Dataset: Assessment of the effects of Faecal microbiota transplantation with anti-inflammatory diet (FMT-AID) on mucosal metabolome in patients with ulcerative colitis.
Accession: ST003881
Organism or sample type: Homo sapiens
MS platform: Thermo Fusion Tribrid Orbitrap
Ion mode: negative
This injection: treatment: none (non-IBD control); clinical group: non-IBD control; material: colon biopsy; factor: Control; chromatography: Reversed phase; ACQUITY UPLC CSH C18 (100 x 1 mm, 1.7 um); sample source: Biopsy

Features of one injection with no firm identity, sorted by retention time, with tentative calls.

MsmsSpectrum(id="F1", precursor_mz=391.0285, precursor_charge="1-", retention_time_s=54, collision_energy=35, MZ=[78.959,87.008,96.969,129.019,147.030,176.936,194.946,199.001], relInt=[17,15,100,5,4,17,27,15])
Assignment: Best ion formula, uncertain: C10H16O14P-. (p = 0.51).
Annotated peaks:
- 78.959: O3P-
- 87.008: C3H3O3-
- 96.969: H2O4P-
- 129.019: C5H5O4-
- 147.030: C5H7O5-
- 199.001: C4H8O7P- (loss of C6H8O7)

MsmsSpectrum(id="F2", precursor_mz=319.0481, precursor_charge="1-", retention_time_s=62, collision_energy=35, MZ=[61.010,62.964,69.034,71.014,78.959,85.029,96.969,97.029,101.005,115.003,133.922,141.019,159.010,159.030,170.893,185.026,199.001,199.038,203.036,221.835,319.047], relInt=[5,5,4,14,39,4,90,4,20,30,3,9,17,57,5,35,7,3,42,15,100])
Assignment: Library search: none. No confident formula.

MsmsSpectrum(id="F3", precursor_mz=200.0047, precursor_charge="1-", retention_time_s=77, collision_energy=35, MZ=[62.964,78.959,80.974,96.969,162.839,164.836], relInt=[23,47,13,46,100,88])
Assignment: Composition C4H8O7P-; not identified further. The selected precursor is its M+1 isotope peak. The spectrum may be mixed.

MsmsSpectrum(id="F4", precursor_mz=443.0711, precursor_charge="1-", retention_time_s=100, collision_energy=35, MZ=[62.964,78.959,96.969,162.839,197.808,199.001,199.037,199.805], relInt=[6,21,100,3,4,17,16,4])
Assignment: Reads as inorganic or metal-containing ion. (p = 0.65)

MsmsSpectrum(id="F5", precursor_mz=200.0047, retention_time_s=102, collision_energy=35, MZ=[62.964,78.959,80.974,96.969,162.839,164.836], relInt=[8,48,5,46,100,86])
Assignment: Composition C4H8O7P-; not identified further. The selected precursor is its M+1 isotope peak. The spectrum may be mixed.

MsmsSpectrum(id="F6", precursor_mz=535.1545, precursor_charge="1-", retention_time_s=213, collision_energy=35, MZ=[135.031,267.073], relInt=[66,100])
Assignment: Composition C20H23N8O10-; not identified further. Likely class: Purine nucleosides. (p = 0.99).
Annotated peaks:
- 135.031: C5H3N4O-

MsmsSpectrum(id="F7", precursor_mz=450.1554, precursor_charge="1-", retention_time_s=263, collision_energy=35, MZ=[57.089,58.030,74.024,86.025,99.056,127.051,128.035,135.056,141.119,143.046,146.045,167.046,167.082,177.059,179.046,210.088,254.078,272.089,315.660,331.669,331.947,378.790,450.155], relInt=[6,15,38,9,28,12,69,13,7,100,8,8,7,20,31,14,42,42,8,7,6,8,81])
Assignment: Best ion formula, uncertain: C17H28N3O9S-. (p = 0.51).
Annotated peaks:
- 58.030: C2H4NO-
- 74.024: C2H4NO2-
- 86.025: C3H4NO2-
- 99.056: C4H7N2O-
- 127.051: C5H7N2O2-
- 128.035: C5H6NO3-
- 135.056: C7H7N2O-
- 143.046: C5H7N2O3-
- 146.045: C5H8NO4-
- 167.046: C7H7N2O3-
- 167.082: C8H11N2O2-
- 177.059: C7H13O3S-
- 179.046: C8H7N2O3-
- 210.088: C9H12N3O3-
- 254.078: C10H12N3O5- (loss of C7H16O4S)
- 272.089: C10H14N3O6- (loss of C7H14O3S)
- 450.155: C17H28N3O9S- (precursor)

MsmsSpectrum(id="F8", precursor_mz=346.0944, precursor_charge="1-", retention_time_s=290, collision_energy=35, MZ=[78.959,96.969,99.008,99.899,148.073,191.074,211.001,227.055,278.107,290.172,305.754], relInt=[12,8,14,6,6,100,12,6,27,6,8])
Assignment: Ion C12H21NNaO7S-, likely [M-H+HCOONa]- of C11H21NO5S; structure open. Likely class: Carboxylic acids and derivatives. This ion alone may not settle the call. (p = 0.88).
Annotated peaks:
- 99.008: C4H3O3-
- 148.073: C7H11NNaO- (loss of C5H10O6S)
- 191.074: C8H15O3S- (loss of C4H6NNaO4)
- 227.055: C10H11O6- (loss of C2H10NNaOS)
- 278.107: C11H20NO5S- (loss of CHNaO2)
